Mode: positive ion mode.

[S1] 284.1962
284.197 454 C14H26N3O3+ precursor
253.174 160
252.170 958 C13H22N3O2+ loss of CH4O
234.160 82 C13H20N3O+ loss of CH6O2
233.096 34
228.102 42
222.197 41 C13H24N3+ loss of CH2O3
206.165 49 C12H20N3+ loss of C2H6O3
172.060 105
171.138 30
139.112 65 C9H15O+
115.070 50
114.066 999 C4H8N3O+
112.087 67 C5H10N3+
86.097 63 C5H12N+
Best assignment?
Best ion formula, uncertain: C14H26N3O3+. Eluted at 151 s.

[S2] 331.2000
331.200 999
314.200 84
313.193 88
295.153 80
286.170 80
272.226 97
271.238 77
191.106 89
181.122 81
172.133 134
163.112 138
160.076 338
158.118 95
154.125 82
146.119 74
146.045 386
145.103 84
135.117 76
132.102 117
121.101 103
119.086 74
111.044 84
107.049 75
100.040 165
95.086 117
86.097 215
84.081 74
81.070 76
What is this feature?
Low-mass fragments fit 158.118 C8H16NO2+, 135.117 C10H15+, 132.102 C6H14NO2+, 119.086 C9H11+, 111.044 C6H7O2+, 107.049 C7H7O+, 100.040 C4H6NO2+, 95.086 C7H11+, 86.097 C5H12N+, 84.081 C5H10N+, 81.070 C6H9+. Often a marker: 86.097 (leucine or isoleucine immonium), 84.081 (lysine or pipecolate immonium); isomers are possible. Eluted at 152 s.

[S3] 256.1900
256.189 258 C14H26NO3+ precursor
240.196 65
239.211 85
239.175 123
239.125 47
237.196 98
222.185 47
221.117 67
220.169 58 C14H22NO+ loss of 2 H2O
213.196 124
203.106 57
175.111 71 C12H15O+ loss of C2H11NO2
170.154 123 C10H20NO+ loss of C4H6O2
164.107 65
143.090 82
142.086 999 C7H12NO2+
141.102 61
137.096 49 C9H13O+
133.101 91
124.076 129 C7H10NO+
114.066 101
109.101 81 C8H13+
103.123 191
98.097 201 C6H12N+
95.086 56 C7H11+
86.097 514 C5H12N+
84.081 156 C5H10N+
81.070 52 C6H9+
Annotation?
Best ion formula, uncertain: C14H26NO3+. Eluted at 153 s.

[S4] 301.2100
301.212 999 C15H29N2O4+ precursor
284.224 115
283.201 176 C15H27N2O3+ loss of H2O
265.191 100 C15H25N2O2+ loss of 2 H2O
259.210 53
258.206 118 C14H28NO3+ loss of HNCO
256.190 127
255.206 52 C14H27N2O2+ loss of CH2O2
241.199 161
240.196 292 C14H26NO2+ loss of CH3NO2
237.196 135 C14H25N2O+ loss of CH2O2 + H2O
188.092 424 C8H14NO4+
184.133 49 C10H18NO2+
170.117 85 C9H16NO2+
160.097 67 C7H14NO3+
142.086 317 C7H12NO2+
132.029 81 C4H6NO4+
131.118 53 C6H15N2O+
125.096 90
114.092 136 C6H12NO+
112.112 55 C7H14N+
107.086 46 C8H11+
97.102 60 C7H13+
96.081 53 C6H10N+
87.100 57
86.097 919 C5H12N+
86.061 50 C4H8NO+
84.081 101 C5H10N+
Identity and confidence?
Best ion formula, uncertain: C15H29N2O4+. Eluted at 152 s.

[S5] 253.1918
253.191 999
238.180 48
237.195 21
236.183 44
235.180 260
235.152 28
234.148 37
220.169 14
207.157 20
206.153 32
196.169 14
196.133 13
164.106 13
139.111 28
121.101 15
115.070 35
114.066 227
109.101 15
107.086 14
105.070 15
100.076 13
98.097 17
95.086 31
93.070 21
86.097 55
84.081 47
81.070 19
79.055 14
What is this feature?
Low-mass fragments fit 109.101 C8H13+, 107.086 C8H11+, 105.070 C8H9+, 98.097 C6H12N+, 95.086 C7H11+, 93.070 C7H9+, 86.097 C5H12N+, 84.081 C5H10N+, 81.070 C6H9+, 79.055 C6H7+. Often a marker: 86.097 (leucine or isoleucine immonium), 84.081 (lysine or pipecolate immonium); isomers are possible. Eluted at 152 s.

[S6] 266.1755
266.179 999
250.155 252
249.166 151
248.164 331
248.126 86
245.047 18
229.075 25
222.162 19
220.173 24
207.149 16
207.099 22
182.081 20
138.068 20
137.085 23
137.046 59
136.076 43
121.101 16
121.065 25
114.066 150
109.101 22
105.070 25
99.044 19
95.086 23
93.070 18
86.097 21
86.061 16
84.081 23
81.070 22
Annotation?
Low-mass fragments fit 136.076 C8H10NO+, 121.065 C8H9O+, 109.101 C8H13+, 105.070 C8H9+, 99.044 C5H7O2+, 95.086 C7H11+, 93.070 C7H9+, 86.097 C5H12N+, 84.081 C5H10N+, 81.070 C6H9+. Eluted at 151 s.

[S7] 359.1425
359.142 194 C19H23N2O3S+ precursor
342.227 44
314.084 57 C17H16NO3S+ loss of C2H7N
211.132 31
179.035 115
178.032 999 C9H8NOS+
174.076 60
156.102 36
150.037 50 C8H8NS+
128.071 39
Best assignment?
Tentatively Deacetyl-O-demethyldiltiazem, CN(C)CCN1C(=O)C(O)C(c2ccc(O)cc2)Sc2ccccc21 (C19H22N2O3S, [M+H]+). Eluted at 151 s.
Ranked candidates for C19H22N2O3S [M+H]+: Deacetyl-O-demethyldiltiazem, CN(C)CCN1C(=O)C(O)C(c2ccc(O)cc2)Sc2ccccc21 0.70 | none of these 0.30

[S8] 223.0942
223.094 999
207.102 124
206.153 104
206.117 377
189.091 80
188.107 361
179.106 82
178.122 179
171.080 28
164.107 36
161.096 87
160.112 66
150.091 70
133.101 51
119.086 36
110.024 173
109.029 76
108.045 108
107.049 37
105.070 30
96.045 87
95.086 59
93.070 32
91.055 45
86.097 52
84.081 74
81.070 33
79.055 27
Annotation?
Low-mass fragments fit 95.086 C7H11+, 93.070 C7H9+, 86.097 C5H12N+, 84.081 C5H10N+, 81.070 C6H9+, 79.055 C6H7+. Often a marker: 84.081 (lysine or pipecolate immonium); isomers are possible. Eluted at 152 s.

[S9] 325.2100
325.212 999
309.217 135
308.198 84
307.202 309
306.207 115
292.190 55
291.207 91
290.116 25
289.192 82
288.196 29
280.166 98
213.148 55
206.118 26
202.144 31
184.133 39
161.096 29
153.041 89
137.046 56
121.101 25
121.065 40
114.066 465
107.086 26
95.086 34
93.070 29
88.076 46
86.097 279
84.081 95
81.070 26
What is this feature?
Low-mass fragments fit 121.065 C8H9O+, 114.066 C4H8N3O+, 107.086 C8H11+, 95.086 C7H11+, 93.070 C7H9+, 88.076 C4H10NO+, 86.097 C5H12N+, 84.081 C5H10N+, 81.070 C6H9+. Often a marker: 86.097 (leucine or isoleucine immonium), 84.081 (lysine or pipecolate immonium); isomers are possible. Eluted at 153 s.

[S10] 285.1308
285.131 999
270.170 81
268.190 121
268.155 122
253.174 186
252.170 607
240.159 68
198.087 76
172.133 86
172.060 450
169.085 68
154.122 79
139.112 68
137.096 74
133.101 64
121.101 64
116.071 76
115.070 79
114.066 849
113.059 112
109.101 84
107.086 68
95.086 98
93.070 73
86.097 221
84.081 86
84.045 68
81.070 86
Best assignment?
Low-mass fragments fit 116.071 C5H10NO2+, 114.066 C4H8N3O+, 109.101 C8H13+, 107.086 C8H11+, 95.086 C7H11+, 93.070 C7H9+, 86.097 C5H12N+, 84.081 C5H10N+, 84.045 C4H6NO+, 81.070 C6H9+. Often a marker: 86.097 (leucine or isoleucine immonium); isomers are possible. Eluted at 152 s.

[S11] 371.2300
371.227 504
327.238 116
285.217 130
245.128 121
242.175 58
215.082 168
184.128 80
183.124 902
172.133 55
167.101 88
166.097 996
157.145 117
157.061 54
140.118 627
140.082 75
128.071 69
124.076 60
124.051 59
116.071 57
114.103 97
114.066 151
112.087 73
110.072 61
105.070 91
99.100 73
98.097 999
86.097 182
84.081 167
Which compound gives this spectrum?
Low-mass fragments fit 166.097 C8H12N3O+, 157.145 C7H17N4+, 157.061 C6H9N2O3+, 140.118 C7H14N3+, 140.082 C6H10N3O+, 128.071 C6H10NO2+, 124.076 C7H10NO+, 124.051 C5H6N3O+, 116.071 C5H10NO2+, 114.103 C5H12N3+, 114.066 C4H8N3O+, 112.087 C5H10N3+, 110.072 C5H8N3+, 105.070 C8H9+, 98.097 C6H12N+, 86.097 C5H12N+, 84.081 C5H10N+. Often a marker: 86.097 (leucine or isoleucine immonium), 84.081 (lysine or pipecolate immonium); isomers are possible. Eluted at 152 s.

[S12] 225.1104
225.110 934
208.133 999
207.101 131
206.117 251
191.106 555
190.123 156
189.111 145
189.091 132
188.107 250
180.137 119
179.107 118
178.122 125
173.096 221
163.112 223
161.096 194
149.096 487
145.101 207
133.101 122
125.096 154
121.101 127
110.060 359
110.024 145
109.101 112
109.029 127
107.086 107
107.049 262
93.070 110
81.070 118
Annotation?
Neutral losses: H2O to 207.101, CH2O2 + H2O to 161.096. Low-mass fragments fit 145.101 C11H13+, 109.101 C8H13+, 109.029 C6H5O2+, 107.086 C8H11+, 107.049 C7H7O+, 81.070 C6H9+. Eluted at 151 s.

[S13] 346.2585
346.258 319 C18H36NO5+ precursor
330.181 944
329.251 254
328.248 999 C18H34NO4+ loss of H2O
310.237 299 C18H32NO3+ loss of 2 H2O
288.170 405
271.209 188
270.206 852 C15H28NO3+ loss of C3H8O2
268.227 122 C16H30NO2+ loss of C2H6O3
252.196 336 C15H26NO2+ loss of C3H10O3
242.170 119
225.148 207
215.081 141
202.144 146 C10H20NO3+
184.133 187 C10H18NO2+
179.035 127
178.032 177
172.133 319 C9H18NO2+
160.097 126 C7H14NO3+
158.117 602 C8H16NO2+
153.127 299 C10H17O+
142.123 201 C8H16NO+
140.109 131
137.046 218
95.086 257 C7H11+
86.097 456 C5H12N+
86.061 154 C4H8NO+
81.070 112 C6H9+
Identity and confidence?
Ion C18H36NO5+, likely [M+H]+ of C18H35NO5; structure open. Eluted at 153 s.
Ranked candidates for C18H35NO5 [M+H]+: CC1CCCC(C)(O)CCCN(C)C(C)C(O)C(C)(O)COC1=O 0.05 | CC1CNC(C)C(O)C(C)(O)COC(=O)C(C)CCCC(C)(O)C1 0.03 | CCC1OC(=O)C(C)CCCC(C)(O)CCCNC(C)C(O)C1O 0.03 | none of these 0.89

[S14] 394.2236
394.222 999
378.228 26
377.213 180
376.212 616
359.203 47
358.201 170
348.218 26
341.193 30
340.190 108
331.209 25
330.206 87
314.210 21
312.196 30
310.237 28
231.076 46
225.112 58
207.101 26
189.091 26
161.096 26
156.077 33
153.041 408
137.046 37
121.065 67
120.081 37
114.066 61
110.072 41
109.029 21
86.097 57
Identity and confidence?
Low-mass fragments fit 156.077 C6H10N3O2+, 121.065 C8H9O+, 120.081 C8H10N+, 114.066 C4H8N3O+, 110.072 C5H8N3+, 86.097 C5H12N+. Eluted at 152 s.

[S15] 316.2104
300.222 31
282.206 32
271.209 209
270.206 999 C15H28NO3+ loss of CH2O2
258.206 133 C14H28NO3+ loss of C2H2O2
253.199 54
252.195 239 C15H26NO2+ loss of CH2O2 + H2O
240.196 165 C14H26NO2+ loss of C2H4O3
184.133 113 C10H18NO2+
166.123 38
144.102 39
86.097 119 C5H12N+
What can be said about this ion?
Ion C16H30NO5+, likely [M+H]+ of C16H29NO5; structure open. Likely class: Carboxylic acids and derivatives. Eluted at 151 s.

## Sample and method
Study organism: Homo sapiens
MS platform: Q Exactive
Preparation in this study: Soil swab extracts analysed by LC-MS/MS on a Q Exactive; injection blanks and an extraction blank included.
This injection: material: soil beneath corpse left hip; treatment: corpse decomposition; setting: pine forest; time: 14 days since placement; health: post rupture
Data set: Soil from Forensics Body Decomposition Project
Tags: Corpse, Swab, Decomposition
MassIVE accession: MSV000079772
